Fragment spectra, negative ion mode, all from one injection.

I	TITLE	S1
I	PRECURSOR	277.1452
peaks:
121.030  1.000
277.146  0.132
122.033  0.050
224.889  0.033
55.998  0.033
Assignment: Ion C16H21O4-, likely [M-H]- of C16H22O4; structure open. RT 5.1 min. Collision energy 30.
Peak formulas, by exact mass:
  121.030 C7H5O2- (loss of C9H16O2)
  277.146 precursor

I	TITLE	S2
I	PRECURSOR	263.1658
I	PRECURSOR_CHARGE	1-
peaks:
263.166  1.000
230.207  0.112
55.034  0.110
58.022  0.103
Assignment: Ion formula C16H23O3-; adduct and structure open. This scan alone may not settle the call. RT 5.1 min. Collision energy 30.

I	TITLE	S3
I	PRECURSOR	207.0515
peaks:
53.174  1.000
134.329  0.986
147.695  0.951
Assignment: Ion formula C7H11O7-; adduct and structure open. This scan alone may not settle the call. Much of the strong signal is not assigned to this ion. RT 5.1 min. Collision energy 30.

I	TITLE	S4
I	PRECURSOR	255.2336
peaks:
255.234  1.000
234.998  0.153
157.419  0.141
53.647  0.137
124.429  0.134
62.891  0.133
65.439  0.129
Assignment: Ion formula C16H31O2-; adduct and structure open. This scan alone may not settle the call. The spectrum may be mixed. RT 5.1 min. Collision energy 30.

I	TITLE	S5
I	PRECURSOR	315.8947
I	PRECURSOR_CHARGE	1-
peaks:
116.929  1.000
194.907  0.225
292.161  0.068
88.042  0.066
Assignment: Likely inorganic or metal-containing ion. RT 5.1 min. Collision energy 30.

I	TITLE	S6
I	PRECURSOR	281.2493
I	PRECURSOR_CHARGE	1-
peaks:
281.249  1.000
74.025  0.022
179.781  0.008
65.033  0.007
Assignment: Ion formula C18H33O2-; adduct and structure open. Possibly formed in the source. RT 5.1 min. Collision energy 30.

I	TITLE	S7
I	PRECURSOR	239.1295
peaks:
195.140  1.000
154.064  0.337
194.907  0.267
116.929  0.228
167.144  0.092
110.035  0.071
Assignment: Ion C13H19O4-, likely [M-H]- of C13H20O4; structure open. This scan alone may not settle the call. RT 5.1 min. Collision energy 30.
Peak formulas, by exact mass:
  154.064 C8H10O3-•
  167.144 C11H19O- (loss of C2O3)
  195.140 C12H19O2- (loss of CO2)

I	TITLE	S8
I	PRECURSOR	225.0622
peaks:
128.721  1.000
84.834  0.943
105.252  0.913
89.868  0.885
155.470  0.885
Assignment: Ion formula C7H13O8-; adduct and structure open. This scan alone may not settle the call. Much of the strong signal is not assigned to this ion. RT 5.1 min. Collision energy 30.

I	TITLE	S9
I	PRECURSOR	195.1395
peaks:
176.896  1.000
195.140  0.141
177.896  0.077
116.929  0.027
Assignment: Ion formula C12H19O2-; adduct and structure open. Possibly formed in the source. The spectrum may be mixed. RT 5.1 min. Collision energy 30.

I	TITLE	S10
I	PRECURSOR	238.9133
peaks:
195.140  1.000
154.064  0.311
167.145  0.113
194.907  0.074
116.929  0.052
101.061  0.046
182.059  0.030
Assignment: Likely inorganic or metal-containing ion. This scan alone may not settle the call. The spectrum may be mixed. RT 5.1 min. Collision energy 30.

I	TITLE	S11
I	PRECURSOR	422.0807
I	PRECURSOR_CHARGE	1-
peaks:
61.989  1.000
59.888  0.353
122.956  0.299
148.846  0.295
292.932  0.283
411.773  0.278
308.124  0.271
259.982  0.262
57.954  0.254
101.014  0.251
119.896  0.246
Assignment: Likely inorganic or metal-containing ion. RT 5.2 min. Collision energy 30.

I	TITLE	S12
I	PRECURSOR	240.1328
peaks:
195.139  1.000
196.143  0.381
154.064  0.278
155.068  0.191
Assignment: Ion C13H19O4-, likely [M-H]- of C13H20O4; structure open. What was isolated is the M+1 isotope of that ion. RT 5.2 min. Collision energy 30.

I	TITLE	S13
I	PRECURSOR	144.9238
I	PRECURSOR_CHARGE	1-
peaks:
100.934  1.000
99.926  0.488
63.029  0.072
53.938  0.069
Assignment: Likely inorganic or metal-containing ion. RT 5.2 min. Collision energy 30.

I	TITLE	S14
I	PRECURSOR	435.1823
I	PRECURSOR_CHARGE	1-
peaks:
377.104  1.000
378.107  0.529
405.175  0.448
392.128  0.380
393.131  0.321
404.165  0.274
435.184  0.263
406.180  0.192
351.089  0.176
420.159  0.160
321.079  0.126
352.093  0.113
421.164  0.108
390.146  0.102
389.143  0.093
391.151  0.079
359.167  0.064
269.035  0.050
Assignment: Ion formula probably C26H27O6-. This scan alone may not settle the call. RT 5.2 min. Collision energy 30.
Peak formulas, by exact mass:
  321.079 C19H13O5- (loss of C7H14O)
  351.089 C20H15O6- (loss of C6H12)
  359.167 C24H23O3- (loss of C2H4O3)
  377.104 C22H17O6- (loss of C4H10)
  392.128 C23H20O6-•
  404.165 C25H24O5-•
  420.159 C25H24O6-•
  435.184 precursor

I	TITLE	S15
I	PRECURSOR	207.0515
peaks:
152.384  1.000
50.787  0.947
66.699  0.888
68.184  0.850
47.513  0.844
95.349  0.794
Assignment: Ion formula C7H11O7-; adduct and structure open. This scan alone may not settle the call. Much of the strong signal is not assigned to this ion. RT 5.2 min. Collision energy 30.

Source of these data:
Organism or sample type: Chryseobacterium timonianum
Acquired on: Thermo Orbitrap Exploris 120
Sample: strain: isolate C5; treatment: psychrophilic isolate inoculated, 6.5 C for 10 days; method: negative ion mode; group: psychrophile; material: sterilized milk culture; chromatography: Reversed phase; ACQUITY UPLC HSS T3 (150 x 2.1mm,1.8um)
Project: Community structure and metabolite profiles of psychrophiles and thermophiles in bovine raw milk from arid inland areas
